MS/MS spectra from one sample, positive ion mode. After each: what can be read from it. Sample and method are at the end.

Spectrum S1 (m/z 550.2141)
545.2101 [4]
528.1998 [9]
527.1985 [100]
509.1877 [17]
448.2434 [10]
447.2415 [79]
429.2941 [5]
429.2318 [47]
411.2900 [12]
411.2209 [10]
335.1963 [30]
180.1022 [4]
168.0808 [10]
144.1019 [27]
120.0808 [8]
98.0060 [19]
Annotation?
Small ions: 144.1019 C7H14NO2+, 120.0808 C8H10N+. Elutes at 270 s.

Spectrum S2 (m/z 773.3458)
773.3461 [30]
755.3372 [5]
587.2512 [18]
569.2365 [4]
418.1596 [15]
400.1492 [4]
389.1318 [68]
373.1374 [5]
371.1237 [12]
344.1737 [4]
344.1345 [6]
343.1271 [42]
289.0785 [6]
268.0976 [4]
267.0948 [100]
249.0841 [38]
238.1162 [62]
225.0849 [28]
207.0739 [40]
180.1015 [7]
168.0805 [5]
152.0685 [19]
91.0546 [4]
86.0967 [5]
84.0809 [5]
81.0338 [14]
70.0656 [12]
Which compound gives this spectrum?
Small ions: 81.0338 C5H5O+, 70.0656 C4H8N+. Elutes at 250 s.

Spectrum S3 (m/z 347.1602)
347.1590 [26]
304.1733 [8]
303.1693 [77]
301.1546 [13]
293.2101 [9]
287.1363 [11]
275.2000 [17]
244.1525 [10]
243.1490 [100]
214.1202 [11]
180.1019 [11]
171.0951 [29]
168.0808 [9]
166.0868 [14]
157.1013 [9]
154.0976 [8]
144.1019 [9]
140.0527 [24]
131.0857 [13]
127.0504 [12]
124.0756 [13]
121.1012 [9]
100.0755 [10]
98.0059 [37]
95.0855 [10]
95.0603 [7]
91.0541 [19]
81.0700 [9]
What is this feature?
C18H23N2O5+; most likely C18H22N2O5 as [M+H]+. No structure assigned. Elutes at 254 s.
Peak formulas, by exact mass: 347.1590: C18H23N2O5+ precursor; 303.1693: C17H23N2O3+ (CO2 lost); 301.1546: C17H21N2O3+ (CH2O2 lost); 243.1490: C15H19N2O+; 180.1019: C10H14NO2+; 168.0808: C12H10N+; 166.0868: C9H12NO2+; 157.1013: C12H13+; 144.1019: C7H14NO2+; 131.0857: C10H11+; 127.0504: C5H7N2O2+; 124.0756: C7H10NO+; 121.1012: C9H13+; 100.0755: C5H10NO+; 95.0855: C7H11+; 95.0603: C5H7N2+; 91.0541: C7H7+; 81.0700: C6H9+

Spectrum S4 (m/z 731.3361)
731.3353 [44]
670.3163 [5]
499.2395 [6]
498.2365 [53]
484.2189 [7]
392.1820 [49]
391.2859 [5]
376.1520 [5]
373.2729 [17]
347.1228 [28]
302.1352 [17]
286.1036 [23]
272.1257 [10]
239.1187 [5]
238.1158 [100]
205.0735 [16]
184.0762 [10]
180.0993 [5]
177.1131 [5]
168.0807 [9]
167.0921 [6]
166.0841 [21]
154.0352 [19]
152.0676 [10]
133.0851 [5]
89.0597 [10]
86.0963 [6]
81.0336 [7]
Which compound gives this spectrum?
Small ions: 89.0597 C4H9O2+, 86.0963 C5H12N+, 81.0336 C5H5O+. Elutes at 268 s.

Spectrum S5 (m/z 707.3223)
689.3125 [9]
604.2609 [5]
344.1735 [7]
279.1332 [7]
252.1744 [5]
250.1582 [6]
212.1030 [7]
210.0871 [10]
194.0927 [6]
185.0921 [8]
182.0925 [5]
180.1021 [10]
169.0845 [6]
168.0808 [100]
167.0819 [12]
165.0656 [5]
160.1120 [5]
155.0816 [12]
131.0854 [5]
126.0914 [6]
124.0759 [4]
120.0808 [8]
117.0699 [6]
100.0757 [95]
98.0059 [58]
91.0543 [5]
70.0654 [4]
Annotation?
Small ions: 160.1120 C11H14N+, 155.0816 C7H11N2O2+, 126.0914 C7H12NO+, 120.0808 C8H10N+, 117.0699 C9H9+, 100.0757 C5H10NO+, 91.0543 C7H7+. Elutes at 253 s.

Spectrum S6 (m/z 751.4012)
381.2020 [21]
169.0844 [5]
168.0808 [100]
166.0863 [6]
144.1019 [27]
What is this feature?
Small ions: 144.1019 C7H14NO2+. Candidate ion formulas, none certain: C38H59N2O13+ 0.15. Elutes at 260 s.

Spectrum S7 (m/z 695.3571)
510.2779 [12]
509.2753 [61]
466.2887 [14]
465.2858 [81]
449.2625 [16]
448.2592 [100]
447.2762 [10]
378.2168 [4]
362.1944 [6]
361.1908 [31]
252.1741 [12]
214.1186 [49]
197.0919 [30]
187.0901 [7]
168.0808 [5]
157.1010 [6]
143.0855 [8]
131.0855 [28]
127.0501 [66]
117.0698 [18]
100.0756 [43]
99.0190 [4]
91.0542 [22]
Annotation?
C36H51N6O6S+; most likely C36H50N6O6S as [M+H]+. No structure assigned. Class: Carboxylic acids and derivatives. Elutes at 271 s.
Peak formulas, by exact mass: 509.2753: C28H37N4O5+; 214.1186: C9H16N3O3+; 197.0919: C9H13N2O3+; 187.0901: C8H15N2OS+; 157.1010: C12H13+; 143.0855: C11H11+; 131.0855: C10H11+; 127.0501: C5H7N2O2+; 117.0698: C9H9+; 100.0756: C5H10NO+; 99.0190: C3H3N2O2+; 91.0542: C7H7+
Chance of each structure for C36H50N6O6S [M+H]+: CN(Cc1csc(C(C)(C)O)n1)C(=O)NC(CCN1CCOCC1)C(=O)NC(CCC(Cc1ccccc1)NC(=O)O)Cc1ccccc1 (in silico) (14%); COCCN(C)C(=O)NC(CCN1CCOCC1)C(=O)NC(CCC(Cc1ccccc1)NC(=O)OCc1cncs1)Cc1ccccc1 (4%); something else (82%)

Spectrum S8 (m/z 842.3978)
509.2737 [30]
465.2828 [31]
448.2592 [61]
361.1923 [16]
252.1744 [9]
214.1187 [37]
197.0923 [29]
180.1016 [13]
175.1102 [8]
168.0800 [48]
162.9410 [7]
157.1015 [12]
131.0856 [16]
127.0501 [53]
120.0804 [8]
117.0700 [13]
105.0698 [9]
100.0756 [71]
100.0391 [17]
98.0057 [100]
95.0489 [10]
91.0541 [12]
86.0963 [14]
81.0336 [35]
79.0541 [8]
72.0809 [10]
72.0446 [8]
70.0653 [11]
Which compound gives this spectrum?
Small ions: 157.1015 C12H13+, 131.0856 C10H11+, 127.0501 C5H7N2O2+, 120.0804 C8H10N+, 117.0700 C9H9+, 105.0698 C8H9+, 100.0756 C5H10NO+, 100.0391 C4H6NO2+, 91.0541 C7H7+, 86.0963 C5H12N+, 81.0336 C5H5O+, 79.0541 C6H7+, 72.0809 C4H10N+, 72.0446 C3H6NO+, 70.0653 C4H8N+. Elutes at 255 s.

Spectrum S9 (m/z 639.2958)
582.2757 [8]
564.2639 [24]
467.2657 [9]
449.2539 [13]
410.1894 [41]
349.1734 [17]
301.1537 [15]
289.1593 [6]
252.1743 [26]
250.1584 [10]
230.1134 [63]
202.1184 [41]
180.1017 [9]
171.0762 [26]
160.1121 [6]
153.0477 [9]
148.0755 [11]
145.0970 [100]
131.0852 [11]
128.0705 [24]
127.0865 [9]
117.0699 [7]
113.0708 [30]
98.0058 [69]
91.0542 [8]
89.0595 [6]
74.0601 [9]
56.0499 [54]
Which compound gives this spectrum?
Neutral losses: C2H5NO2 to 564.2639. Small ions: 171.0762 C7H11N2O3+, 160.1121 C11H14N+, 145.0970 C6H13N2O2+, 131.0852 C10H11+, 128.0705 C6H10NO2+, 127.0865 C6H11N2O+, 117.0699 C9H9+, 113.0708 C5H9N2O+, 91.0542 C7H7+, 89.0595 C4H9O2+, 74.0601 C3H8NO+, 56.0499 C3H6N+. Elutes at 264 s.

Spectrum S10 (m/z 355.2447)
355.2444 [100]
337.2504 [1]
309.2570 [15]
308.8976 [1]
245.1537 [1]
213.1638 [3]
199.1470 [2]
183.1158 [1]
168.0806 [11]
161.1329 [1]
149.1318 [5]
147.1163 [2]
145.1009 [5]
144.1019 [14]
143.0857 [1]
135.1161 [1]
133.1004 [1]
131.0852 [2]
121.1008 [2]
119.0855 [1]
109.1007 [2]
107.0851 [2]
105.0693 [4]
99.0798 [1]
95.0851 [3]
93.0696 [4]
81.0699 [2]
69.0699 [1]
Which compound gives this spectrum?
Small ions: 161.1329 C12H17+, 149.1318 C11H17+, 147.1163 C11H15+, 145.1009 C11H13+, 144.1019 C7H14NO2+, 143.0857 C11H11+, 135.1161 C10H15+, 133.1004 C10H13+, 131.0852 C10H11+, 121.1008 C9H13+, 119.0855 C9H11+, 109.1007 C8H13+, 107.0851 C8H11+, 105.0693 C8H9+, 95.0851 C7H11+, 93.0696 C7H9+, 81.0699 C6H9+, 69.0699 C5H9+. Elutes at 269 s.

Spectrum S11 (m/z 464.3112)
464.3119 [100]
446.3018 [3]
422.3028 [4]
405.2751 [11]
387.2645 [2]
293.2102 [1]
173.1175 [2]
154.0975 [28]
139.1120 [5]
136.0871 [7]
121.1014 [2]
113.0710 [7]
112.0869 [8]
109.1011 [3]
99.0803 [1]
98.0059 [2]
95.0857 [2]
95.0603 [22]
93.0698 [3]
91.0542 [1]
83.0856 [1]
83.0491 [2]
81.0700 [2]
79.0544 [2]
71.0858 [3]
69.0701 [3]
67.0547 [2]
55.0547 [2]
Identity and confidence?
Neutral losses: H2O to 446.3018, C2H2O to 422.3028. Candidate ion formulas, none certain: C25H42N3O5+ 0.86. If right, neutral C25H41N3O5, [M+H]+. Assuming C25H42N3O5+: main product ions: 446.3018 C25H40N3O4+, 405.2751 C23H37N2O4+, 387.2645 C23H35N2O3+, 293.2102 C18H29O3+, 173.1175 C9H17O3+, 154.0975 C7H12N3O+, 139.1120 C9H15O+, 136.0871 C7H10N3+, 121.1014 C9H13+, 113.0710 C5H9N2O+, 112.0869 C5H10N3+, 109.1011 C8H13+, 99.0803 C6H11O+, 95.0857 C7H11+, 95.0603 C5H7N2+, 93.0698 C7H9+, 91.0542 C7H7+, 83.0856 C6H11+, 83.0491 C5H7O+, 81.0700 C6H9+, 79.0544 C6H7+, 71.0858 C5H11+, 69.0701 C5H9+, 67.0547 C5H7+, 55.0547 C4H7+. Elutes at 256 s.

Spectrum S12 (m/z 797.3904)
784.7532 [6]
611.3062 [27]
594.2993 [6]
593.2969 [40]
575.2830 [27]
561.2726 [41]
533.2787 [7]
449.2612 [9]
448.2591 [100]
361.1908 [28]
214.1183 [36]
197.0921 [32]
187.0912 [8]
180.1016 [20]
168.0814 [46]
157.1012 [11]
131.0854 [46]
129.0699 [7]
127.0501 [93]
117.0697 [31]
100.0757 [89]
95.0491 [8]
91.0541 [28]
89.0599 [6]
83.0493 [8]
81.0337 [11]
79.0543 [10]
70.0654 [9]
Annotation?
Small ions: 168.0814 C12H10N+, 157.1012 C12H13+, 131.0854 C10H11+, 129.0699 C10H9+, 127.0501 C5H7N2O2+, 117.0697 C9H9+, 100.0757 C5H10NO+, 95.0491 C6H7O+, 91.0541 C7H7+, 89.0599 C4H9O2+, 83.0493 C5H7O+, 81.0337 C5H5O+, 79.0543 C6H7+, 70.0654 C4H8N+. Elutes at 256 s.

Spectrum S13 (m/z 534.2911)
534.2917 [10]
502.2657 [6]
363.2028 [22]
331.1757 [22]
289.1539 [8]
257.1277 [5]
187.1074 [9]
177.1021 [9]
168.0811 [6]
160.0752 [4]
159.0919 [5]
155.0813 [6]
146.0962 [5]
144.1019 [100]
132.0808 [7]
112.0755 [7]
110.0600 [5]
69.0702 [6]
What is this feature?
Best ion formula, uncertain: C26H40N5O7+. Elutes at 268 s.
Peak formulas, by exact mass: 534.2917: C26H40N5O7+ precursor; 502.2657: C25H36N5O6+ (CH4O lost); 363.2028: C18H27N4O4+; 289.1539: C16H21N2O3+; 257.1277: C15H17N2O2+; 187.1074: C8H15N2O3+; 177.1021: C10H13N2O+; 168.0811: C12H10N+; 160.0752: C10H10NO+; 159.0919: C10H11N2+; 155.0813: C7H11N2O2+; 146.0962: C10H12N+; 144.1019: C7H14NO2+; 132.0808: C9H10N+; 112.0755: C6H10NO+; 110.0600: C6H8NO+; 69.0702: C5H9+
Chance of each structure for C26H39N5O7 [M+H]+: CC(C)NC(CCC(=O)O)C(=O)NCC(=O)NCC(=O)NC(Cc1ccccc1)C(=O)NCC(=O)C(C)C (15%); something else (85%)

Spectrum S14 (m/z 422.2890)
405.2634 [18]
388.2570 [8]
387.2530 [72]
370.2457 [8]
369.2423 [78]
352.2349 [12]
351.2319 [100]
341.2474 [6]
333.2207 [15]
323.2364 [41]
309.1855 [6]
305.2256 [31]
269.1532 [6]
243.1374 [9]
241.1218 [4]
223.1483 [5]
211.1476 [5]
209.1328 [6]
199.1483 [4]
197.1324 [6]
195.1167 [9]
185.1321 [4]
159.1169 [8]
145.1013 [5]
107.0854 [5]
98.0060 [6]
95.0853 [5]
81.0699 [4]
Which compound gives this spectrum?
[M+NH4]+ of C24H36O5; a weak lead is 3a-7,12-diketo-cholanic-acid, CC(CCC(=O)O)C1CCC2C3C(=O)CC4CC(O)CCC4(C)C3CC(=O)C12C or something close to it. Class: Steroids and steroid derivatives. Elutes at 264 s.
Peak formulas, by exact mass: 405.2634: C24H37O5+ (NH3 lost); 387.2530: C24H35O4+ (H2O + NH3 lost); 369.2423: C24H33O3+ (2 H2O + NH3 lost); 351.2319: C24H31O2+ (H9NO3 lost); 341.2474: C23H33O2+ (CH7NO3 lost); 333.2207: C24H29O+ (H11NO4 lost); 323.2364: C23H31O+ (CH9NO4 lost); 309.1855: C21H25O2+; 305.2256: C23H29+; 223.1483: C17H19+; 211.1476: C16H19+; 209.1328: C16H17+; 199.1483: C15H19+; 197.1324: C15H17+; 195.1167: C15H15+; 185.1321: C14H17+; 159.1169: C12H15+; 145.1013: C11H13+; 107.0854: C8H11+; 95.0853: C7H11+; 81.0699: C6H9+
Chance of each structure for C24H36O5 [M+NH4]+: 3a-7,12-diketo-cholanic-acid, CC(CCC(=O)O)C1CCC2C3C(=O)CC4CC(O)CCC4(C)C3CC(=O)C12C (34%); 3alpha-Hydroxy-1,7-dioxo-5beta-cholan-24-oic Acid, CC(CCC(=O)O)C1CCC2C3C(=O)CC4CC(O)CC(=O)C4(C)C3CCC12C (5%); CC(CCC(=O)O)C1CCC2C3CC(=O)C4CC(=O)CCC4(C)C3CC(O)C12C (3%); something else (58%)

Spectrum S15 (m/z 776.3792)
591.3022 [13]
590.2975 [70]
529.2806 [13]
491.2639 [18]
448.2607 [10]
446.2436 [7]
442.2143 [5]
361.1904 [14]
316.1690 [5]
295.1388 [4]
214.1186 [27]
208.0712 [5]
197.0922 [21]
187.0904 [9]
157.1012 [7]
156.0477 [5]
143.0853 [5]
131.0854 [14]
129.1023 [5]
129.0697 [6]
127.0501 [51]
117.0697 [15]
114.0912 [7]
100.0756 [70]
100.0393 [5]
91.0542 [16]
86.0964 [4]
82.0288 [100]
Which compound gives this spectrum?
Small ions: 157.1012 C12H13+, 131.0854 C10H11+, 129.0697 C10H9+, 127.0501 C5H7N2O2+, 117.0697 C9H9+, 114.0912 C6H12NO+, 100.0756 C5H10NO+, 91.0542 C7H7+, 82.0288 C4H4NO+. Elutes at 265 s.

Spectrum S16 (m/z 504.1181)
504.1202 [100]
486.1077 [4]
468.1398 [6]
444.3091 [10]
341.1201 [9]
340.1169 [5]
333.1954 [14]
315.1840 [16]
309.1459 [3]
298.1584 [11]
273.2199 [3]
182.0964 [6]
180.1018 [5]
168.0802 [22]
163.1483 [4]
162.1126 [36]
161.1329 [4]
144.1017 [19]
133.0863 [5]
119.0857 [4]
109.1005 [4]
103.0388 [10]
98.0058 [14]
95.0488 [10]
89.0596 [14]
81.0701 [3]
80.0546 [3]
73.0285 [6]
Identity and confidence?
Neutral losses: H2O to 486.1077. Small ions: 163.1483 C12H19+, 162.1126 C7H16NO3+, 161.1329 C12H17+, 133.0863 C6H13O3+, 119.0857 C9H11+, 109.1005 C8H13+, 103.0388 C4H7O3+, 89.0596 C4H9O2+, 81.0701 C6H9+, 73.0285 C3H5O2+. Elutes at 269 s.

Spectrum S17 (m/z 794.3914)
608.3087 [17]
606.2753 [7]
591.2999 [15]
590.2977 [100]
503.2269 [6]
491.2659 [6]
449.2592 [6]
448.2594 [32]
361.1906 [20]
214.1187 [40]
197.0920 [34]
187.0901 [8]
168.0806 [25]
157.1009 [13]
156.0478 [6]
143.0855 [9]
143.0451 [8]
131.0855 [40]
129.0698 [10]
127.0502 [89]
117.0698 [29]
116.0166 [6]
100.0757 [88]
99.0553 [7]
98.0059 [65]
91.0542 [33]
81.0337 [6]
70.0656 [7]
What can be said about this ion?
Small ions: 157.1009 C12H13+, 143.0855 C11H11+, 143.0451 C5H7N2O3+, 131.0855 C10H11+, 129.0698 C10H9+, 127.0502 C5H7N2O2+, 117.0698 C9H9+, 100.0757 C5H10NO+, 99.0553 C4H7N2O+, 91.0542 C7H7+, 81.0337 C5H5O+, 70.0656 C4H8N+. Elutes at 248 s.

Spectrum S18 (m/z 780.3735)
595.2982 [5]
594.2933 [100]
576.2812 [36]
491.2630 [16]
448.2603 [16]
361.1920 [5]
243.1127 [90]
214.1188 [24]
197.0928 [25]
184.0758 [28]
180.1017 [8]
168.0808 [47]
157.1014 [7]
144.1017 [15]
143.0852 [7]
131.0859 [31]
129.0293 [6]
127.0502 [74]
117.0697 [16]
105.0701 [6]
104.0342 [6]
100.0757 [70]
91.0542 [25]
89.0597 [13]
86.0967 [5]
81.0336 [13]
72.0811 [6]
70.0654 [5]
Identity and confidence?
Small ions: 157.1014 C12H13+, 144.1017 C7H14NO2+, 143.0852 C11H11+, 131.0859 C10H11+, 127.0502 C5H7N2O2+, 117.0697 C9H9+, 105.0701 C8H9+, 104.0342 C3H6NO3+, 100.0757 C5H10NO+, 91.0542 C7H7+, 89.0597 C4H9O2+, 86.0967 C5H12N+, 81.0336 C5H5O+, 72.0811 C4H10N+, 70.0654 C4H8N+. Elutes at 251 s.

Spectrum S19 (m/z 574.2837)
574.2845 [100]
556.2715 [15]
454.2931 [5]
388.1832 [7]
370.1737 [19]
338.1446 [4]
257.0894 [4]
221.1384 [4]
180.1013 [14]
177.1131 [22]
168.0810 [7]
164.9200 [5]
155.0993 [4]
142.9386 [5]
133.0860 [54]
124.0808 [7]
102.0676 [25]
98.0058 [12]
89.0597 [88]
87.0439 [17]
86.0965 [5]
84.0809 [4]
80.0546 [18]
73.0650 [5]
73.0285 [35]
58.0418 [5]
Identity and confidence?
Small ions: 133.0860 C6H13O3+, 89.0597 C4H9O2+, 87.0439 C4H7O2+, 86.0965 C5H12N+, 73.0650 C4H9O+, 73.0285 C3H5O2+. Elutes at 268 s.

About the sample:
Source: Homo sapiens
Mass spectrometer: Q Exactive
Study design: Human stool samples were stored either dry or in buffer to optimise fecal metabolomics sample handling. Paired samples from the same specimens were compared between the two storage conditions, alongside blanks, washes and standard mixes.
This injection: method: C18 RP UHPLC positive, Q Exactive; treatment: stored dry (no buffer); material: stool
Study: Neurogerm Core buffer-stored samples.
